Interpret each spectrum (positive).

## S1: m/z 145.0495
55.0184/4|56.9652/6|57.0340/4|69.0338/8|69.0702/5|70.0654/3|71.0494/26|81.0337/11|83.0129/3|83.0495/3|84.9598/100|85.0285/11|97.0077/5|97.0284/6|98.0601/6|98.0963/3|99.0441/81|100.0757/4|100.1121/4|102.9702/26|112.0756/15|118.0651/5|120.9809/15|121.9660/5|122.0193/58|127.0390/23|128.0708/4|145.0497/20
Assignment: Best ion formula, uncertain: C6H9O4+. Observed at 67 s.

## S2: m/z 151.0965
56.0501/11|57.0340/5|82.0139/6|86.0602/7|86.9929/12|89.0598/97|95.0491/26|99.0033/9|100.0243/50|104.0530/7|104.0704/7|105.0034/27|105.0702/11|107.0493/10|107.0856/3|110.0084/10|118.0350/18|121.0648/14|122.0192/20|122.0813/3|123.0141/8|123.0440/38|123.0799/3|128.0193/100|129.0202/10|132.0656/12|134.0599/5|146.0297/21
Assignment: Composition C6H15O4+; not identified further. Some main peaks are unassigned, so the spectrum may be mixed. Observed at 67 s.

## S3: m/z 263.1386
70.0655/100 C4H8N+|72.0810/3|84.0807/3|86.0965/15 C5H12N+|87.0442/3|120.0808/2|128.0707/3|129.1022/2|144.0655/2|210.1491/5|228.1595/11|246.1697/10|263.1397/16 C14H19N2O3+ (precursor)
Assignment: Ion C14H19N2O3+, likely [M+H]+ of C14H18N2O3; structure open. (p = 0.74). Observed at 69 s.
Candidates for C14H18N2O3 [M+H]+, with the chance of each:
  Prolylyphenylalanine, O=C(O)C(Cc1ccccc1)NC(=O)C1CCCN1, p=0.31
  none of these, p=0.69

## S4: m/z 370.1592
70.0655/16 C4H8N+|72.0810/11 C4H10N+|84.0445/3 C4H6NO+|84.0808/10 C5H10N+|86.0965/14 C5H12N+|87.0439/8 C4H7O2+|89.0597/23 C4H9O2+|110.0711/8 C5H8N3+|120.0806/8 C8H10N+|121.0646/9 C8H9O+|124.0391/8 C6H6NO2+|124.0756/10 C7H10NO+|128.0317/6 C3H7NNaO3+|128.0706/17 C6H10NO2+|129.1020/6 C6H13N2O+|130.0496/4 C5H8NO3+|133.0861/14 C6H13O3+|136.0758/4 C8H10NO+|156.0773/3 C6H10N3O2+|159.1123/6 C7H15N2O2+|170.0430/14 C5H9NNaO4+|178.1225/6 C11H16NO+|187.1077/8 C8H15N2O3+|237.1208/33 C10H18N2NaO3+|265.1149/9 C11H18N2NaO4+|283.1261/28 C11H20N2NaO5+|352.1472/12 C14H23N3NaO6+|370.1578/100 C14H25N3NaO7+ (precursor)
Assignment: Best ion formula, uncertain: C14H25N3NaO7+. (p = 0.72). Observed at 69 s.

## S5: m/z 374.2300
70.0655/4 C4H8N+|72.0811/15 C4H10N+|84.0442/3|84.0810/4 C5H10N+|86.0965/100 C5H12N+|87.0999/3|102.0551/2|129.1022/5 C6H13N2O+|130.0498/6 C5H8NO3+|132.1020/2|143.1180/3|147.0764/8 C5H11N2O3+|148.0606/7 C5H10NO4+|159.0767/3|171.1491/4|173.1287/4|175.1081/4 C7H15N2O3+|199.1805/41 C11H23N2O+|227.1757/15 C12H23N2O2+|261.1439/9 C11H21N2O5+
Assignment: [M+H]+ of C17H31N3O6; a weak lead is Ile-Ile-Glu, CCC(C)C(N)C(=O)NC(C(=O)NC(CCC(=O)O)C(=O)O)C(C)CC or something close to it. (p = 0.51). Observed at 70 s.
Candidates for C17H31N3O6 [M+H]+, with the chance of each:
  Ile-Ile-Glu, CCC(C)C(N)C(=O)NC(C(=O)NC(CCC(=O)O)C(=O)O)C(C)CC, p=0.16
  Leu-Leu-Glu, CC(C)CC(N)C(=O)NC(CC(C)C)C(=O)NC(CCC(=O)O)C(=O)O, p=0.10
  Ile-Leu-Glu, CCC(C)C(N)C(=O)NC(CC(C)C)C(=O)NC(CCC(=O)O)C(=O)O, p=0.07
  Leu-Ile-Glu, CCC(C)C(NC(=O)C(N)CC(C)C)C(=O)NC(CCC(=O)O)C(=O)O, p=0.05
  none of these, p=0.62

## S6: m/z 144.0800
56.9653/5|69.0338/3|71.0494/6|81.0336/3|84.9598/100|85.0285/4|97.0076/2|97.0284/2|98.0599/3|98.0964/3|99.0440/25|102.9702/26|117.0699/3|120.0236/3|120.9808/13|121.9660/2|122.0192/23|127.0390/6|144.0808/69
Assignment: Best ion formula, uncertain: C10H10N+. Possibly formed in the source. Some main peaks are unassigned, so the spectrum may be mixed. Observed at 72 s.

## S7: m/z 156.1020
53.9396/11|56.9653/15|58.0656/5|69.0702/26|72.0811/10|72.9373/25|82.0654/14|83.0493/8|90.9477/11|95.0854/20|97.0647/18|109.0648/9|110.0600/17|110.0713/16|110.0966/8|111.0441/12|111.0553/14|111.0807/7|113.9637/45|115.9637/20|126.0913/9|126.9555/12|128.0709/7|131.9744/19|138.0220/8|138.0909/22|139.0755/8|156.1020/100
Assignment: Composition C8H14NO2+; not identified further. Observed at 72 s.

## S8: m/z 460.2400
70.0654/24 C4H8N+|72.0811/59 C4H10N+|73.0288/12 C3H5O2+|84.0444/18 C4H6NO+|84.0808/6 C5H10N+|86.0965/100 C5H12N+|89.0600/35 C4H9O2+|101.0713/20 C4H9N2O+|102.0550/21 C4H8NO2+|129.0655/6 C5H9N2O2+|129.1022/23 C6H13N2O+|130.0500/5 C5H8NO3+|132.1021/9 C6H14NO2+|133.0608/14 C4H9N2O3+|133.0859/17 C6H13O3+|147.0766/14 C5H11N2O3+|173.0919/16 C7H13N2O3+|187.1079/12 C8H15N2O3+|197.1282/10 C10H17N2O2+|200.1397/11 C9H18N3O2+|201.0866/18 C8H13N2O4+|201.1239/10 C9H17N2O3+|215.1016/9|228.1349/6 C10H18N3O3+|242.1500/11 C11H20N3O3+|243.1340/19 C11H19N2O4+|246.1456/11 C10H20N3O4+|260.1606/12 C11H22N3O4+
Assignment: Ion C19H34N5O8+, likely [M+H]+ of C19H33N5O8; structure open. A better scan would help confirm this. (p = 0.93). Observed at 73 s.

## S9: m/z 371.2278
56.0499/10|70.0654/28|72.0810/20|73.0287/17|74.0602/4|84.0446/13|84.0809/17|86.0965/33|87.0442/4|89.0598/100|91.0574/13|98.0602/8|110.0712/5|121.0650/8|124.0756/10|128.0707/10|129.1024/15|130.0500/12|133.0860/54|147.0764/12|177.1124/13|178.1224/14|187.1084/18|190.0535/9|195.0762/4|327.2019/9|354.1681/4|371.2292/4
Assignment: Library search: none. Formula candidates: C17H31N4O5+ 0.21. By mass alone: 147.0764 C5H11N2O3+, 133.0860 C6H13O3+, 130.0500 C5H8NO3+, 129.1024 C6H13N2O+, 128.0707 C6H10NO2+, 124.0756 C7H10NO+, 121.0650 C8H9O+, 98.0602 C5H8NO+, 89.0598 C4H9O2+, 86.0965 C5H12N+, 84.0809 C5H10N+, 84.0446 C4H6NO+, 73.0287 C3H5O2+, 72.0810 C4H10N+, 70.0654 C4H8N+, 56.0499 C3H6N+. Observed at 73 s.

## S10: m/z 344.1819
56.0500/12 C3H6N+|70.0654/100 C4H8N+|72.0811/37 C4H10N+|74.0604/4 C3H8NO+|84.0808/10 C5H10N+|86.0965/60 C5H12N+|88.0393/10 C3H6NO2+|89.0598/31 C4H9O2+|110.0713/12 C5H8N3+|116.0707/17 C5H10NO2+|125.0708/6 C6H9N2O+|129.1023/10 C6H13N2O+|132.1019/9 C6H14NO2+|133.0860/20 C6H13O3+|155.1181/6 C8H15N2O+|167.0817/6 C8H11N2O2+|183.1132/5 C9H15N2O2+|185.0923/40 C8H13N2O3+|196.0610/5 C9H10NO4+|200.1395/20 C9H18N3O2+|213.0867/22 C9H13N2O4+|228.1354/8|229.1547/37 C11H21N2O3+|239.1398/5 C12H19N2O3+|309.1440/7 C15H21N2O5+|326.1719/5 C15H24N3O5+|327.1994/9|344.1852/9 C15H26N3O6+ (precursor)
Assignment: [M+H]+ of C15H25N3O6; a weak lead is Asp-Pro-Ile, CCC(C)C(NC(=O)C1CCCN1C(=O)C(N)CC(=O)O)C(=O)O or something close to it. (p = 0.52). Observed at 74 s.
Candidates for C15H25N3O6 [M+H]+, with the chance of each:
  Asp-Pro-Ile, CCC(C)C(NC(=O)C1CCCN1C(=O)C(N)CC(=O)O)C(=O)O, p=0.24
  Asp-Pro-Leu, CC(C)CC(NC(=O)C1CCCN1C(=O)C(N)CC(=O)O)C(=O)O, p=0.16
  none of these, p=0.60

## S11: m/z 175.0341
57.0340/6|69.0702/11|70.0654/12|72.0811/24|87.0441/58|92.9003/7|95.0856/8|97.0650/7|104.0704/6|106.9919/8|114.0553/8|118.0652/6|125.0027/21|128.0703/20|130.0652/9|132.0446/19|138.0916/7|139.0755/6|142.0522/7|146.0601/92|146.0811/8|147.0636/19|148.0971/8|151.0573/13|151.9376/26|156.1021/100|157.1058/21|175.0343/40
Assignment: Reads as inorganic or metal-containing ion. A better scan would help confirm this. (p = 0.78). Observed at 75 s.

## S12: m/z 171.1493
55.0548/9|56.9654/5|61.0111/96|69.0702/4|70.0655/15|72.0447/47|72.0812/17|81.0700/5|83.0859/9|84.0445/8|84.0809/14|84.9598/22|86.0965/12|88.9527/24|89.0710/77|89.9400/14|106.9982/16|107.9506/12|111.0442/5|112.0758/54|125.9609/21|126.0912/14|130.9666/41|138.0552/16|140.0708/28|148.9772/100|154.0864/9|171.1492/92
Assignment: Composition C9H19N2O+; not identified further. A better scan would help confirm this. Some main peaks are unassigned, so the spectrum may be mixed. Observed at 75 s.

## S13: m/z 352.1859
70.0654/17 C4H8N+|72.0810/100 C4H10N+|74.0603/4|84.0445/19 C4H6NO+|84.0810/16 C5H10N+|86.0966/42 C5H12N+|88.0393/4 C3H6NO2+|102.0548/18 C4H8NO2+|110.0713/7 C5H8N3+|120.0808/83 C8H10N+|124.0395/9 C6H6NO2+|129.1021/13 C6H13N2O+|130.0497/7 C5H8NO3+|136.0758/38 C8H10NO+|141.0658/45 C6H9N2O2+|143.1179/86 C7H15N2O+|158.0922/7 C6H12N3O2+|159.0764/36 C6H11N2O3+|165.0549/13 C9H9O3+|166.0864/57 C9H12NO2+|167.0895/4|171.1129/41 C8H15N2O2+|177.1024/7 C10H13N2O+|182.0812/37 C9H12NO3+|187.0714/25 C7H11N2O4+|207.1130/8 C11H15N2O2+|223.1083/4 C11H15N2O3+|352.1883/8 C17H26N3O5+ (precursor)
Assignment: [M+H]+ of C17H25N3O5; a weak lead is Ala-Val-Tyr, CC(N)C(=O)NC(C(=O)NC(Cc1ccc(O)cc1)C(=O)O)C(C)C or something close to it. (p = 0.51). Observed at 75 s.

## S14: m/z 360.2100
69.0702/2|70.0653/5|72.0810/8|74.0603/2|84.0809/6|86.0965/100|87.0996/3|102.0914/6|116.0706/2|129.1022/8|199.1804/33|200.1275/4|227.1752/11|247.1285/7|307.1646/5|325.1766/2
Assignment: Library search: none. Formula: undetermined. By mass alone: 129.1022 C6H13N2O+, 102.0914 C5H12NO+, 86.0965 C5H12N+, 84.0809 C5H10N+, 72.0810 C4H10N+. Observed at 76 s.

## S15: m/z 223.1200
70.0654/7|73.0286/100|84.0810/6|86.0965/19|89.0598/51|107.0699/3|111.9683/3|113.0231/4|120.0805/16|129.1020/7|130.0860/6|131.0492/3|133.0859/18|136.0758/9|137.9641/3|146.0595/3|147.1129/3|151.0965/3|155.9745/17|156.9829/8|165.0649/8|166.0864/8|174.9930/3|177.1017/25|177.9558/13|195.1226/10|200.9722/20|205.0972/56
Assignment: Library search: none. Formula: undetermined. By mass alone: 136.0758 C8H10NO+, 120.0805 C8H10N+, 89.0598 C4H9O2+, 86.0965 C5H12N+, 84.0810 C5H10N+, 73.0286 C3H5O2+, 70.0654 C4H8N+. Observed at 76 s.

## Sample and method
Source given for the study: environmental samples
MS platform: Q Exactive
Preparation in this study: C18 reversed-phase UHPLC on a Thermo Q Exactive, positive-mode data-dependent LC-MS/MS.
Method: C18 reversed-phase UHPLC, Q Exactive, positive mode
Study: EMP 500 Metabolomics
